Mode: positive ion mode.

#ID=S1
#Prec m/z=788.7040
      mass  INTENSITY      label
  184.0717          9
  360.3270          2
  450.3342          2
  451.2671          4
  451.3748        100 C26H52NaO4+
  770.5695         45
  788.7055          5 precursor
ID: Best ion formula, uncertain: C48H95NNaO5+. This ion alone may not settle the call. It comes off at 4.6 min.

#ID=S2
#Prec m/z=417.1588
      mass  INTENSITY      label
   57.0724          2
  147.0206          2 C5H8O3P+
  147.1168          7  C11H15+
  159.0803          1 C11H11O+
  165.0305          1
  193.0417          1
  205.0409          1
  213.1639          1  C16H21+
  215.1430          4 C15H19O+
  223.0514          6 C11H12O3P+
  229.0025          7 C5H11O6P2+
  243.1749          1 C17H23O+
  271.2060          4
  279.1143          8
  305.0339          5 C11H15O6P2+
  335.1769         11 C19H28O3P+ (H3O3P lost)
  361.0960         12 C15H23O6P2+ (C4H8 lost)
  417.1593        100 precursor
ID: Ion C19H31O6P2+, likely [M+H]+ of C19H30O6P2; structure open. It comes off at 4.6 min.
Structure candidates for C19H30O6P2 [M+H]+, most likely first: 0.49 CC(C)(C)c1ccc(OP2OCC3(COP(O)OC3)CO2)c(C(C)(C)C)c1 | 0.51 other

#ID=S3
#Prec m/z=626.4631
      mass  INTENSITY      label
  433.4034        100 C29H53O2+
  457.4042          5 C31H53O2+
  475.4160          4
  498.4066          3
  499.4116          3
  573.4142         13 C35H57O6+ (2 H2O + NH3 lost)
  609.4332          9 C35H61O8+ (NH3 lost)
  626.4634         24 precursor
ID: Ion C35H64NO8+, likely [M+NH4]+ of C35H60O8; structure open. It comes off at 4.7 min.
Structure candidates for C35H60O8 [M+NH4]+, most likely first: 0.14 CCCCCCCCCCCCCCCCCCCCCCCc1cc(O)cc(OC2OC(C(=O)O)C(O)C(O)C2O)c1 (in silico) | 0.03 CCCCCCCCCCCCCCCCCCCCCc1cc(OC)c(C)c(OC2OC(C(=O)O)C(O)C(O)C2O)c1 (in silico) | 0.83 other

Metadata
Organism: Rattus norvegicus
Method: reversed phase LC-QTOF
Genotype: low capacity runner
Material: plasma
Time: 52 weeks of diet
Feeding state: Fast
Treatment: ad libitum feeding
Title: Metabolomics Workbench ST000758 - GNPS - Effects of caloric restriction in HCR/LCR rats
